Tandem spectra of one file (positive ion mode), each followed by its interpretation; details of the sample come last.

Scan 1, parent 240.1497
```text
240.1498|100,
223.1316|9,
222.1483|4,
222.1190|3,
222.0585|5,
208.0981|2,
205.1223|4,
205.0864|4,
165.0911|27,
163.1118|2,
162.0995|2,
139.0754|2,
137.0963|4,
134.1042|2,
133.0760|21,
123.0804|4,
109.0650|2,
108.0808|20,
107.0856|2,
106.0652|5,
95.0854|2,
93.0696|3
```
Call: Ion formula C15H18N3+; adduct and structure open. Elutes at 317 s.

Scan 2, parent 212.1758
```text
212.1759|81 "C11H22N3O+ precursor",
170.1539|100 "C10H20NO+ loss of CH2N2",
152.1434|36 "C10H18N+ loss of CH4N2O"
```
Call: Ion C11H22N3O+, likely [M+H]+ of C11H21N3O; structure open. Estimated probability 0.82. Elutes at 317 s.

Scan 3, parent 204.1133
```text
204.1132|100 "C11H14N3O+ precursor",
186.0914|15,
186.0549|4,
162.0916|9 "C10H12NO+ loss of CH2N2",
158.0603|10 "C10H8NO+ loss of CH6N2",
151.1116|6,
148.0394|7,
147.0914|13 "C9H11N2+ loss of C2H3NO",
146.0602|2 "C9H8NO+ loss of C2H6N2",
141.0908|3,
138.0548|2,
133.1013|11 "C10H13+ loss of CHN3O",
127.0753|5,
126.0549|3,
123.1167|2,
109.1011|4 "C8H13+ loss of C3HN3O",
109.0650|2 "C7H9O+ loss of C4H5N3",
107.0856|4 "C8H11+ loss of C3H3N3O",
105.0696|5 "C8H9+ loss of C3H5N3O",
85.0649|4 "C5H9O+",
84.0446|3 "C4H6NO+",
81.0701|5 "C6H9+"
```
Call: Tentative composition C11H14N3O+. Estimated probability 0.89. Elutes at 319 s.

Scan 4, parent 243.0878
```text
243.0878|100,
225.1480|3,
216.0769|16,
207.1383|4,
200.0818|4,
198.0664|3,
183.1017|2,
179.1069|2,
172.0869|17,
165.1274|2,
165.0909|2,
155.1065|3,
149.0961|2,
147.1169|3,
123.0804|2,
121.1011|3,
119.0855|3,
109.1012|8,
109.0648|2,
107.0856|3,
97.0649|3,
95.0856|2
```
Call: Tentatively lumichrome, Cc1cc2nc3[nH]c(=O)[nH]c(=O)c3nc2cc1C (C12H10N4O2, [M+H]+). Elutes at 320 s.

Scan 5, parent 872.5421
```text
739.4677|3,
177.1124|20 "C8H17O4+ from *CCOCCOCCOCCO",
175.0960|5 "C8H15O4+",
133.0859|63 "C6H13O3+ from *CCOCCOCCO",
131.0703|7 "C6H11O3+",
117.0910|4,
89.0598|100 "C4H9O2+ from *CCOCCO",
87.0442|23 "C4H7O2+"
```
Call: Likely OCCOCCOCCOCCOCCOCCOCCOCCOCCOCCOCCOCCOCCOCCOCCOCCOCCOCCOCCO (C38H78O20, [M+NH4]+). Estimated probability 0.73. Elutes at 320 s.
Ranked candidates for C38H78O20 [M+NH4]+: 73% OCCOCCOCCOCCOCCOCCOCCOCCOCCOCCOCCOCCOCCOCCOCCOCCOCCOCCOCCO; 27% other

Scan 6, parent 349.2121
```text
349.2121|80 "C19H29N2O4+ precursor",
331.1554|6,
313.1436|3,
303.1596|4,
291.1203|5,
285.1485|5 "C18H21O3+ loss of CH8N2O",
281.1496|100 "C14H21N2O4+ loss of C5H8",
243.1374|3,
147.0915|27 "C9H11N2+"
```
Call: Tentative composition C19H29N2O4+. Estimated probability 0.58. Elutes at 320 s.

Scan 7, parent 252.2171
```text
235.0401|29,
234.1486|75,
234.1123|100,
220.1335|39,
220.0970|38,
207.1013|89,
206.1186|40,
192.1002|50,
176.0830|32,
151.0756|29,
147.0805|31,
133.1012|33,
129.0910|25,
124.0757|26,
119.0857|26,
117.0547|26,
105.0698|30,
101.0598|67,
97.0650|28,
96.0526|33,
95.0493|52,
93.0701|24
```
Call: Tentative composition C12H30NO4+. A better scan would help confirm this. Elutes at 321 s.

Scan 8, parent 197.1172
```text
197.1169|57 "C11H17O3+ precursor",
179.1066|33 "C11H15O2+ loss of H2O",
161.0961|13 "C11H13O+ loss of 2 H2O",
155.1066|100 "C9H15O2+ loss of C2H2O",
151.1118|13 "C10H15O+ loss of CH2O2",
139.0752|18 "C8H11O2+ loss of C3H6O",
137.0961|37 "C9H13O+ loss of C2H4O2",
135.1168|9 "C10H15+ loss of CH2O3",
133.1012|15 "C10H13+ loss of CH2O2 + H2O",
125.0960|16 "C8H13O+ loss of C3H4O2",
123.0804|10 "C8H11O+ loss of C3H6O2",
119.0855|11 "C9H11+ loss of C2H6O3",
111.0804|12 "C7H11O+ loss of C4H6O2",
109.1012|47 "C8H13+ loss of C3H4O3",
109.0648|9 "C7H9O+ loss of C4H8O2",
107.0856|25 "C8H11+ loss of C3H6O3",
105.0700|7 "C8H9+ loss of C3H8O3",
97.0648|11 "C6H9O+",
95.0855|20 "C7H11+",
93.0700|12 "C7H9+",
85.1012|7 "C6H13+",
81.0700|9 "C6H9+"
```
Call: Tentatively Loliolide, CC1(C)CC(O)CC2(C)OC(=O)C=C12 (C11H16O3, [M+H]+). Estimated probability 0.54. Elutes at 323 s.
Ranked candidates for C11H16O3 [M+H]+: 54% Loliolide, CC1(C)CC(O)CC2(C)OC(=O)C=C12; 3% 2-acetyl-4,4,6-trimethylcyclohexane-1,3-dione, CC(=O)C1C(=O)C(C)CC(C)(C)C1=O; 43% other

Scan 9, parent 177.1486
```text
177.1496|5 "C9H21O3+ precursor",
159.1169|7,
159.0804|8,
149.0961|13,
149.0598|6,
149.0234|39,
135.0804|5,
131.0855|14,
121.1014|5,
121.0647|8,
119.0855|5,
117.0910|100 "C6H13O2+ loss of C3H8O",
117.0702|4,
107.0855|6 "C8H11+ loss of CH10O3",
105.0702|4,
103.0390|16,
101.0961|27 "C6H13O+ loss of C3H8O2",
99.0805|10 "C6H11O+ loss of C3H10O2",
93.0699|5 "C7H9+ loss of C2H12O3",
91.0543|6,
81.0701|5 "C6H9+ loss of C3H12O3",
75.0443|8 "C3H7O2+"
```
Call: Ion C9H21O3+, likely [M+H]+ of C9H20O3; structure open. Estimated probability 0.86. Elutes at 326 s.

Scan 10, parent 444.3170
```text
427.2920|9,
409.1892|6,
409.1416|11,
391.1805|8,
381.1536|5,
373.1653|5,
363.1434|7,
345.1644|5,
345.1346|6,
205.1436|7 "C10H21O4+",
191.1274|14 "C9H19O4+",
177.1122|5 "C8H17O4+",
161.1173|7 "C8H17O3+",
147.1016|39 "C7H15O3+",
133.0859|52 "C6H13O3+",
117.0910|5 "C6H13O2+",
117.0545|8 "C5H9O3+",
103.0754|43 "C5H11O2+",
101.0598|12 "C5H9O2+",
89.0598|100 "C4H9O2+",
87.0441|9 "C4H7O2+",
83.0491|5 "C5H7O+"
```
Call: Ion C20H46NO9+, likely [M+NH4]+ of C20H42O9; structure open. Likely class: Organooxygen compounds. Estimated probability 0.89. Elutes at 327 s.

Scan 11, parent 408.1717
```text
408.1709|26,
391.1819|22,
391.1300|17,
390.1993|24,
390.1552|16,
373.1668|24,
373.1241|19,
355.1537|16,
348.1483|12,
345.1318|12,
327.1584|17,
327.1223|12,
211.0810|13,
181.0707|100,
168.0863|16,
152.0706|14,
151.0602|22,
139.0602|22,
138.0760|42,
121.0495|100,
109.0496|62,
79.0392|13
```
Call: Low-mass fragments fit 152.0706 C8H10NO2+, 151.0602 C5H11O5+, 121.0495 C4H9O4+, 109.0496 C3H9O4+, 79.0392 C2H7O3+. No formula scored well. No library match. Elutes at 328 s.

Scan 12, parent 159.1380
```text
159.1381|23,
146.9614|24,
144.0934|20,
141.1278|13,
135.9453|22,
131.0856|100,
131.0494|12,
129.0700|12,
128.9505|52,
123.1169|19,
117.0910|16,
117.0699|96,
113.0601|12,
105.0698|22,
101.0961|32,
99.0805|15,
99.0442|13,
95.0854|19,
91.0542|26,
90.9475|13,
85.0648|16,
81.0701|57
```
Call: Ion C9H19O2+, likely [M+H]+ of C9H18O2; structure open. Elutes at 336 s.

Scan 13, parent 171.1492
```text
171.1491|100 "C9H19N2O+ precursor",
89.0709|76 "C3H9N2O+ loss of C6H10",
83.0856|13 "C6H11+ loss of C3H8N2O"
```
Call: Ion C9H19N2O+, likely [M+H]+ of C9H18N2O; structure open. Estimated probability 0.93. Elutes at 336 s.
Ranked candidates for C9H18N2O [M+H]+: 8% 2-amino-N-cyclohexylpropanamide, CC(N)C(=O)NC1CCCCC1; 4% 2-(methylamino)-N-(1-methylcyclopentyl)acetamide, CNCC(=O)NC1(C)CCCC1; 4% 1-Cyclohexyl-3-ethylurea, CCNC(=O)NC1CCCCC1; 84% other

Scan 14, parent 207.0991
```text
207.0994|100 "C10H16NaO3+ precursor",
189.1270|8,
189.0909|13,
189.0546|4,
165.0910|3 "C10H13O2+ loss of H3NaO",
165.0546|5,
161.1324|5,
161.0961|10,
151.0754|3 "C9H11O2+ loss of CH5NaO",
149.0960|6 "C10H13O+ loss of H3NaO2",
147.1168|8,
147.0804|11 "C10H11O+ loss of H5NaO2",
145.1011|3,
137.0962|3 "C9H13O+ loss of CH3NaO2",
133.1010|7 "C10H13+ loss of H3NaO3",
123.0803|3 "C8H11O+ loss of C2H5NaO2",
121.1011|4 "C9H13+ loss of CH3NaO3",
119.0854|9 "C9H11+ loss of CH5NaO3",
107.0856|5 "C8H11+",
105.0699|6 "C8H9+",
91.0543|4 "C7H7+",
89.0598|7 "C4H9O2+"
```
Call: Ion C10H16NaO3+, likely [M+Na]+ of C10H16O3; structure open. Another ion of the same compound would help confirm this. Estimated probability 0.87. Elutes at 337 s.

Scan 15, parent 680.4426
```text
663.4155|9 "C30H63O15+ loss of NH3",
283.1751|4 "C12H27O7+",
239.1492|4,
177.1121|19 "C8H17O4+",
143.1067|5 "C8H15O2+",
133.0858|71 "C6H13O3+",
131.0703|5 "C6H11O3+",
113.0960|4,
99.0804|21 "C6H11O+",
89.0597|100 "C4H9O2+",
87.0441|15 "C4H7O2+",
81.0700|5 "C6H9+"
```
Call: Ion C30H66NO15+, likely [M+NH4]+ of C30H62O15; structure open. Likely class: Organooxygen compounds. Estimated probability 0.85. Elutes at 337 s.
Ranked candidates for C30H62O15 [M+NH4]+: 43% CCOCCOCCOCCOCCOCCOCCOCCOCCOCCOCCOCCOCCOCCOCCO; 17% OCCOCCOCCOCCOCCOCCOCCCCOCCOCCOCCOCCOCCOCCOCCO; 40% other

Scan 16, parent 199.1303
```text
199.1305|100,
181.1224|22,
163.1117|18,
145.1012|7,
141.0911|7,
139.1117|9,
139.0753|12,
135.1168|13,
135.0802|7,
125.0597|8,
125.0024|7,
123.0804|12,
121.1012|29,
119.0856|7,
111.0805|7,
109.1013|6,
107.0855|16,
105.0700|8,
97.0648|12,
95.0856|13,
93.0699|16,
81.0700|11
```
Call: Tentative composition C9H20NaO3+. Another ion of the same compound would help confirm this. Elutes at 338 s.

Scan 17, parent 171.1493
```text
171.1492|100 "C9H19N2O+ precursor",
153.1273|3,
153.0910|17,
135.1168|9,
125.0960|6 "C8H13O+ loss of CH6N2",
115.0865|9 "C5H11N2O+ loss of C4H8",
111.0804|5 "C7H11O+ loss of C2H8N2",
111.0441|40,
109.1011|3 "C8H13+ loss of CH6N2O",
107.0855|8 "C8H11+ loss of CH8N2O",
97.0648|11 "C6H9O+ loss of C3H10N2",
95.0855|6 "C7H11+ loss of C2H8N2O",
93.0699|6 "C7H9+ loss of C2H10N2O",
89.0710|72 "C3H9N2O+ loss of C6H10",
83.0856|14 "C6H11+ loss of C3H8N2O",
83.0493|3
```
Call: Ion C9H19N2O+, likely [M+H]+ of C9H18N2O; structure open. Estimated probability 0.87. Elutes at 342 s.
Ranked candidates for C9H18N2O [M+H]+: 24% 3-Cyclohexyl-1,1-dimethylurea, CN(C)C(=O)NC1CCCCC1; 5% 1-Cyclohexyl-3-ethylurea, CCNC(=O)NC1CCCCC1; 71% other

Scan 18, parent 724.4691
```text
707.4413|8 "C32H67O16+ loss of NH3",
327.2006|3,
283.1751|4 "C12H27O7+",
177.1121|18 "C8H17O4+",
175.0966|3,
143.1067|6 "C8H15O2+",
133.0859|70 "C6H13O3+",
131.0703|5 "C6H11O3+",
113.0960|4,
99.0804|19 "C6H11O+",
89.0598|100 "C4H9O2+",
87.0441|18 "C4H7O2+",
81.0700|5 "C6H9+"
```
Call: Ion C32H70NO16+, likely [M+NH4]+ of C32H66O16; structure open. Likely class: Organooxygen compounds. Estimated probability 0.80. Elutes at 343 s.

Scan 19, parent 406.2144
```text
406.2159|100 "C23H33ClNO3+ precursor",
389.1584|5,
388.2083|13,
371.1457|4,
325.1437|3 "C17H24ClNO3+•",
308.1766|8 "C21H24O2+•",
234.1499|3,
166.0862|4 "C9H12NO2+",
152.0705|10 "C8H10NO2+",
133.1014|3 "C10H13+",
127.0310|6 "C7H8Cl+",
126.0553|3 "C6H8NO2+",
123.0804|3 "C8H11O+",
119.0858|3 "C9H11+",
109.0648|3 "C7H9O+",
107.0856|3 "C8H11+",
105.0700|3 "C8H9+",
97.0648|3 "C6H9O+",
95.0492|3 "C6H7O+",
91.0543|7 "C7H7+",
81.0700|5 "C6H9+",
79.0545|3 "C6H7+"
```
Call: Tentative composition C23H33ClNO3+. Estimated probability 0.82. Elutes at 344 s.

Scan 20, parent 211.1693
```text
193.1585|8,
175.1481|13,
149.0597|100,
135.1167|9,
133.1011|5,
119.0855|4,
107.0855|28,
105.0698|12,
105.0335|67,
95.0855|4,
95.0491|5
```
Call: Ion C13H23O2+, likely [M+H]+ of C13H22O2; structure open. Elutes at 345 s.

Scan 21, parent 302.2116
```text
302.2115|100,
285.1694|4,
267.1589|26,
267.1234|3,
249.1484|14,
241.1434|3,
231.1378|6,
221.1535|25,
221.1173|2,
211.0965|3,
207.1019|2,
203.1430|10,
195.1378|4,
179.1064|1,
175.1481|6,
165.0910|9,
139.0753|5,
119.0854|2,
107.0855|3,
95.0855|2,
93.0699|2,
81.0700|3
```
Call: Low-mass fragments fit 165.0910 C10H13O2+, 139.0753 C8H11O2+, 119.0854 C9H11+, 107.0855 C8H11+, 95.0855 C7H11+, 93.0699 C7H9+, 81.0700 C6H9+. No formula scored well. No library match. Elutes at 345 s.

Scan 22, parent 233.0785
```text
233.0791|100 "C11H14NaO4+ precursor",
215.1068|17,
191.1065|10,
187.1116|22,
173.1322|16,
173.0960|23,
165.0911|20 "C10H13O2+ loss of CHNaO2",
161.0804|13 "C7H13O4+ loss of C4HNa",
159.1166|15,
145.1012|21,
143.0703|12 "C7H11O3+ loss of C4H3NaO",
137.0960|30 "C9H13O+ loss of C2HNaO3",
131.0855|15 "C10H11+",
123.0802|10 "C8H11O+",
119.0855|37 "C9H11+",
111.0440|22 "C6H7O2+",
110.0602|19,
109.1014|11 "C8H13+",
105.0698|17 "C8H9+",
95.0854|17 "C7H11+",
93.0699|13 "C7H9+",
81.0701|11 "C6H9+"
```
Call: Ion C11H14NaO4+, likely [M+Na]+ of C11H14O4; structure open. A better scan would help confirm this. Estimated probability 0.87. Elutes at 347 s.

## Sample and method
Source given for the study: environmental samples
Acquired on: Q Exactive
Preparation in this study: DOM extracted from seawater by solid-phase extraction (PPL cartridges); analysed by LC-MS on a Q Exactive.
Extract: solid-phase extraction (PPL)
Setting: coral reef
Material: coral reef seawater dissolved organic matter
Method: Q Exactive LC-MS
Project: DOM - Curacao Coral Reef
